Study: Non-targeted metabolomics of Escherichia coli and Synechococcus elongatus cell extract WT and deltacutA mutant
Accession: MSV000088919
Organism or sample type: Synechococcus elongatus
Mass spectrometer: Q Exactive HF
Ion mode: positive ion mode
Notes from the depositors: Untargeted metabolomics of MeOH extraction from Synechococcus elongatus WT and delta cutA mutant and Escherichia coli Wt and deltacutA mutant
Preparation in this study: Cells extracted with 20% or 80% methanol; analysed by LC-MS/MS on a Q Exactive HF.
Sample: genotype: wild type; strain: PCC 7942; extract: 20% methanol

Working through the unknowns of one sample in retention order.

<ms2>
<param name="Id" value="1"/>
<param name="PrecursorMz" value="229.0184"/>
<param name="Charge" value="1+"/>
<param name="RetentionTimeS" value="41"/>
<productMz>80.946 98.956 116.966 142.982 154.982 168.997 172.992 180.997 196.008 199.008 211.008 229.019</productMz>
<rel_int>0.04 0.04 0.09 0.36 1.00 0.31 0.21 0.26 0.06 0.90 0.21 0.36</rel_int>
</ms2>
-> Mass differences fit H2O to 211.008, CH2O to 199.008, C2H4O2 to 168.997.

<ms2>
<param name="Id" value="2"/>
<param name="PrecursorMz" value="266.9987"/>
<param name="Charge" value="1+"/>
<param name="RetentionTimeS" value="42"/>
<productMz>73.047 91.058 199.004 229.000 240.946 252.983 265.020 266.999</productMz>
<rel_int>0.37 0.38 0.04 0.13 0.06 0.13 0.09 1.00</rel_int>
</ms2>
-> Likely metal adduct ion.

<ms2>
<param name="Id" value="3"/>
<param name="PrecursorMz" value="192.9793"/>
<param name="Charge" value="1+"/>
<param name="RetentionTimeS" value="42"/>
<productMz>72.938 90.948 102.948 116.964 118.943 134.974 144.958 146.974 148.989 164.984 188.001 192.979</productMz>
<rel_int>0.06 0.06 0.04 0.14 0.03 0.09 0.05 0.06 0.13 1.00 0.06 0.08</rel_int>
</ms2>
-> Likely inorganic or metal-containing ion.

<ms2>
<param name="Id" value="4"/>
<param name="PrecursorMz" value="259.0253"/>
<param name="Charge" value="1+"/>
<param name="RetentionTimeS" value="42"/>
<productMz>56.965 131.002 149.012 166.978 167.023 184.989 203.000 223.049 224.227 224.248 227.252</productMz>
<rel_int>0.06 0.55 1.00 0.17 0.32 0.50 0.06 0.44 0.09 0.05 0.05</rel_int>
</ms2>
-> Likely metal adduct ion.

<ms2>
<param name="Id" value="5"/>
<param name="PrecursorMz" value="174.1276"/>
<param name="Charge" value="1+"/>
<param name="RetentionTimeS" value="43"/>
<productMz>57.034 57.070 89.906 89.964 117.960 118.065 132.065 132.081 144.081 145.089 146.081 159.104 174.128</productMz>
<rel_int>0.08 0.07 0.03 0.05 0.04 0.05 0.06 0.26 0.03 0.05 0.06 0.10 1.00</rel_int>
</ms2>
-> Likely 2,2,4-Trimethyl-1,2-dihydroquinoline, CC1=CC(C)(C)Nc2ccccc21 or a close isomer (C12H15N, [M+H]+).
Possible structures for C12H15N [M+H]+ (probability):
  2,2,4-Trimethyl-1,2-dihydroquinoline, CC1=CC(C)(C)Nc2ccccc21: 0.37
  something else: 0.63
Peak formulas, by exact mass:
  57.070 C4H9+
  118.065 C8H8N+
  132.081 C9H10N+
  144.081 C10H10N+
  145.089 C10H11N+•
  159.104 C11H13N+•
  174.128 C12H16N+ (precursor)

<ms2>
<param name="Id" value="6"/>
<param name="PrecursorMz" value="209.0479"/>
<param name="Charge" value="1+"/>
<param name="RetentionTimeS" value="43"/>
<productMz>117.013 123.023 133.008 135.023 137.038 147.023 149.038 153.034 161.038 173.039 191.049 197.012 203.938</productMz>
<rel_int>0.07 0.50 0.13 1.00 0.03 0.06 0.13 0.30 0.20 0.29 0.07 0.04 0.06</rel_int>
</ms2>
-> Probably not a sample metabolite as such: calcium adduct ion, CaC9H13O3+.

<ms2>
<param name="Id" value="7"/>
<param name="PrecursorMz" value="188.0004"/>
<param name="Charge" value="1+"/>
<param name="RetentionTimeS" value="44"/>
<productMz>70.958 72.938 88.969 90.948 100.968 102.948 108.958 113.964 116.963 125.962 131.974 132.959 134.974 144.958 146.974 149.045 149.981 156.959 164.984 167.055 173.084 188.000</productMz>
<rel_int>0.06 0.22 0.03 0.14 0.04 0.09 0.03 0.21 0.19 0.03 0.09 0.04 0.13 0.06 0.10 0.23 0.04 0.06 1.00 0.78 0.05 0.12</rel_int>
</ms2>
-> Likely inorganic or metal-containing ion.

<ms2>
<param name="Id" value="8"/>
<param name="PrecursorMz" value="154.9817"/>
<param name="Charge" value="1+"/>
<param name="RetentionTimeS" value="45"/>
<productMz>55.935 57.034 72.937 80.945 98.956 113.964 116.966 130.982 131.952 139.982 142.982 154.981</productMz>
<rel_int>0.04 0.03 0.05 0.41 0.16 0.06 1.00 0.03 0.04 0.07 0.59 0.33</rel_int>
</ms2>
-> Likely inorganic or metal-containing ion.

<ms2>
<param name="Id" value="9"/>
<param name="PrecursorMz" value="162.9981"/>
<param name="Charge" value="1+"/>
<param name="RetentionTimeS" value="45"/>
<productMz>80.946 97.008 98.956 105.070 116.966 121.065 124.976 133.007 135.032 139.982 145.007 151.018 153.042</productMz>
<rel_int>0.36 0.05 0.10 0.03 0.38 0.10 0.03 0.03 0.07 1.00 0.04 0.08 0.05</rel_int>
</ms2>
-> Likely inorganic or metal-containing ion.

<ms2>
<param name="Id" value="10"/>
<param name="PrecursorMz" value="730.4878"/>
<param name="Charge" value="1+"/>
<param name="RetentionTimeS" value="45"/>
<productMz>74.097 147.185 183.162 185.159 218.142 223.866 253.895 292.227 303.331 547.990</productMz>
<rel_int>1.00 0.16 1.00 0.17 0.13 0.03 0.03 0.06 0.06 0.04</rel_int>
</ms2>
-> Fragments with one fitting formula: 74.097 C4H12N+. Candidate ion formulas, none certain: C42H68NO9+ 0.36.

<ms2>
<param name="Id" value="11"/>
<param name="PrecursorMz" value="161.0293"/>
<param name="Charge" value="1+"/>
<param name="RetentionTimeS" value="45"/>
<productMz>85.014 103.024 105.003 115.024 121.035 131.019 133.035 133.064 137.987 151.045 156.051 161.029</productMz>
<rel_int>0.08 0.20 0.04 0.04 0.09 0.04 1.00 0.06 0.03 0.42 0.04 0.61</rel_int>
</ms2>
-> Probably not a sample metabolite as such: magnesium adduct ion, MgC4H9O5+.

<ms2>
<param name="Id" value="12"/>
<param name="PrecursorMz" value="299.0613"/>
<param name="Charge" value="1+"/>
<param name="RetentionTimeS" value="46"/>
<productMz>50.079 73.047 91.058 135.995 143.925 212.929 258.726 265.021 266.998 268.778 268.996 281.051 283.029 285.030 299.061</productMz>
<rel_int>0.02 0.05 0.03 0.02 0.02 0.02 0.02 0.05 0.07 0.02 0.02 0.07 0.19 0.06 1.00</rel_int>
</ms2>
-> Likely metal adduct ion.

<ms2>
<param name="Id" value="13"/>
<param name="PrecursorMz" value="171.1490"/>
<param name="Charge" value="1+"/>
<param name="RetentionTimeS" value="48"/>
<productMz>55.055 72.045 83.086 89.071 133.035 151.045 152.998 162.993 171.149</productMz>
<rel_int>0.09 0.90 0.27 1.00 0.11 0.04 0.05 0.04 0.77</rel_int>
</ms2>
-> Likely formula C9H18N2O ([M+H]+, ion C9H19N2O+).
Possible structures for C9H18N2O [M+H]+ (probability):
  3-Cyclohexyl-1,1-dimethylurea, CN(C)C(=O)NC1CCCCC1: 0.28
  something else: 0.72
Peak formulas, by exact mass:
  55.055 C4H7+
  72.045 C3H6NO+
  83.086 C6H11+
  89.071 C3H9N2O+
  171.149 C9H19N2O+ (precursor)

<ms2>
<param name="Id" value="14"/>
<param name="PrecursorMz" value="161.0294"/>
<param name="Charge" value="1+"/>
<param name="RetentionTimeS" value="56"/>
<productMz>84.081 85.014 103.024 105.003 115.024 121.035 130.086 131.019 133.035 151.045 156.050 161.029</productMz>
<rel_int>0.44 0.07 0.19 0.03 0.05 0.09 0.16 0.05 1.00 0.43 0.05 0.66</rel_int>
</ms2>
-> Probably not a sample metabolite as such: magnesium adduct ion, MgC4H9O5+.

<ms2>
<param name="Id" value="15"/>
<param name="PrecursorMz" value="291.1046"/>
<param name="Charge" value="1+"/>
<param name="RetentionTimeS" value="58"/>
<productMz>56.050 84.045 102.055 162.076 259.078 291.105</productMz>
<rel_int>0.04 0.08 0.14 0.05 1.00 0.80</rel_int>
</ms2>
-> Mass differences fit CH4O to 259.078. Fragments with one fitting formula: 84.045 C4H6NO+.

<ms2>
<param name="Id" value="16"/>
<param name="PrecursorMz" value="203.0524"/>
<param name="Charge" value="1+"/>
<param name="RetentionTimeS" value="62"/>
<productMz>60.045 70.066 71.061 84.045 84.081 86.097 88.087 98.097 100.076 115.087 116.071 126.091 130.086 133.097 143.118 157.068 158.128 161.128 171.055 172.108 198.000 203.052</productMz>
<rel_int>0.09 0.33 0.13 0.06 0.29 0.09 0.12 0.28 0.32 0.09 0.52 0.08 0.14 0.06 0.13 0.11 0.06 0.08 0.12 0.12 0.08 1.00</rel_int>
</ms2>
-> Fragments with one fitting formula: 84.045 C4H6NO+, 71.061 C3H7N2+.

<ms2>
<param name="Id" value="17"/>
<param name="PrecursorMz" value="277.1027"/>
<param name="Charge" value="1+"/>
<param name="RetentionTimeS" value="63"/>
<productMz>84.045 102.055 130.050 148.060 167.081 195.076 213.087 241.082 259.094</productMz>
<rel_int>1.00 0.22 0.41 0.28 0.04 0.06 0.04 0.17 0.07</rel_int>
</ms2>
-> [M+H]+ of C10H16N2O7, probably .gamma.-Glutamyl-L-glutamic Acid, NC(CCC(=O)NC(CCC(=O)O)C(=O)O)C(=O)O. Likely class: Carboxylic acids and derivatives.
Possible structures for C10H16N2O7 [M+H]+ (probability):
  .gamma.-Glutamyl-L-glutamic Acid, NC(CCC(=O)NC(CCC(=O)O)C(=O)O)C(=O)O: 0.81
  Glu-glu, NC(CCC(=O)O)C(=O)NC(CCC(=O)O)C(=O)O: 0.05
  something else: 0.14
Peak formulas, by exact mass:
  84.045 C4H6NO+
  102.055 C4H8NO2+ (*CCC(N)C(=O)O)
  130.050 C5H8NO3+ (*C(=O)CCC(N)C(=O)O)
  148.060 C5H10NO4+ (*NC(CCC(=O)O)C(=O)O)
  167.081 C8H11N2O2+
  195.076 C9H11N2O3+
  241.082 C10H13N2O5+

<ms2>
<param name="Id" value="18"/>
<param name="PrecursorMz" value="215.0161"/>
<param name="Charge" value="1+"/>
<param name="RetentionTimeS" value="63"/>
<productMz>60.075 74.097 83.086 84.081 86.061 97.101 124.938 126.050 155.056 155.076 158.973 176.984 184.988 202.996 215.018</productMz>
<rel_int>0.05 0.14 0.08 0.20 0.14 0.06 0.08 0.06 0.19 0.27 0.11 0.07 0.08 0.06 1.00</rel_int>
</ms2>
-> Unknown.

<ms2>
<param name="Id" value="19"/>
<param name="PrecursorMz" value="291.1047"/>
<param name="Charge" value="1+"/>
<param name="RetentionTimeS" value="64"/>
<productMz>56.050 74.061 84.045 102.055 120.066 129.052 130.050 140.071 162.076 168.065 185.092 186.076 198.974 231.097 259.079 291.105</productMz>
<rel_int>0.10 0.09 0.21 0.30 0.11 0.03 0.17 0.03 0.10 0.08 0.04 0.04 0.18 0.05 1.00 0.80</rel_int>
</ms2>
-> Mass differences fit CH4O to 259.079. Fragments with one fitting formula: 162.076 C6H12NO4+, 130.050 C5H8NO3+, 120.066 C4H10NO3+, 102.055 C4H8NO2+, 84.045 C4H6NO+, 74.061 C3H8NO+. Commonly read as 84.045 (glutamate or glutamine fragment), though other structures fit.

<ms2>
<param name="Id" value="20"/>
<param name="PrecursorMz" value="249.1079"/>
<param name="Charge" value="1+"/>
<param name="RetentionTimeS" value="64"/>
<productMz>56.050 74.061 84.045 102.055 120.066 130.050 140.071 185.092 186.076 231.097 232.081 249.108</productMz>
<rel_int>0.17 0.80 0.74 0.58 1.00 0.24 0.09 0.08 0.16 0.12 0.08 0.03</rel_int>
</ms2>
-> [M+H]+ of C9H16N2O6, probably gamma-glutamylthreonine, CC(O)C(NC(=O)CCC(N)C(=O)O)C(=O)O. Likely class: Carboxylic acids and derivatives.
Possible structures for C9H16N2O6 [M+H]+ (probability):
  gamma-glutamylthreonine, CC(O)C(NC(=O)CCC(N)C(=O)O)C(=O)O: 0.77
  something else: 0.23
Peak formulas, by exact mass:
  56.050 C3H6N+
  74.061 C3H8NO+
  84.045 C4H6NO+
  102.055 C4H8NO2+ (*CCC(N)C(=O)O)
  120.066 C4H10NO3+ (*NC(C(=O)O)C(C)O)
  130.050 C5H8NO3+ (*C(=O)CCC(N)C(=O)O)
  140.071 C7H10NO2+
  185.092 C8H13N2O3+
  186.076 C8H12NO4+
  231.097 C9H15N2O5+
  232.081 C9H14NO6+
  249.108 C9H17N2O6+ (precursor)

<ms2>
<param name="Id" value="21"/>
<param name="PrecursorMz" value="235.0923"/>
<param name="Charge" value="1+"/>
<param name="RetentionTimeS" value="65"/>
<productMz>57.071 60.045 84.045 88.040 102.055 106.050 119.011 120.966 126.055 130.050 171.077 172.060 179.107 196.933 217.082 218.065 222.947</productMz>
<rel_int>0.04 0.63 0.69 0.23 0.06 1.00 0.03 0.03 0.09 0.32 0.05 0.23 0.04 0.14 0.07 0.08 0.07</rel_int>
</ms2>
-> [M+H]+ of C8H14N2O6, probably NC(CCC(=O)NC(CO)C(=O)O)C(=O)O. Likely class: Carboxylic acids and derivatives.
Possible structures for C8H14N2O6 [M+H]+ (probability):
  NC(CCC(=O)NC(CO)C(=O)O)C(=O)O: 0.76
  something else: 0.24
Peak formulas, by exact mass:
  60.045 C2H6NO+
  84.045 C4H6NO+
  88.040 C3H6NO2+
  102.055 C4H8NO2+ (*CCC(N)C(=O)O)
  106.050 C3H8NO3+
  126.055 C6H8NO2+
  130.050 C5H8NO3+ (*C(=O)CCC(N)C(=O)O)
  171.077 C7H11N2O3+
  172.060 C7H10NO4+
  217.082 C8H13N2O5+
  218.065 C8H12NO6+

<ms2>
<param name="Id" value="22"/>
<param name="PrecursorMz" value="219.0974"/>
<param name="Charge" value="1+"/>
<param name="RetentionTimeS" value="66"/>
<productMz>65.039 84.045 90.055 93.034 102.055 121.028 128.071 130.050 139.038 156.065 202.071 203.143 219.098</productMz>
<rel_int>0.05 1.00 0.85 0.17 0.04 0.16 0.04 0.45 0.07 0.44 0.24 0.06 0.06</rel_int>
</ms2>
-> Tentatively CC(NC(=O)CCC(N)C(=O)O)C(=O)O (C8H14N2O5, [M+H]+). Likely class: Carboxylic acids and derivatives.
Possible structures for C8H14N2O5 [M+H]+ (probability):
  CC(NC(=O)CCC(N)C(=O)O)C(=O)O: 0.66
  something else: 0.34
Peak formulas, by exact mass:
  65.039 C5H5+
  84.045 C4H6NO+
  90.055 C3H8NO2+
  93.034 C6H5O+
  121.028 C7H5O2+
  130.050 C5H8NO3+
  139.038 C7H7O3+
  156.065 C7H10NO3+
  202.071 C8H12NO5+
  219.098 C8H15N2O5+ (precursor)
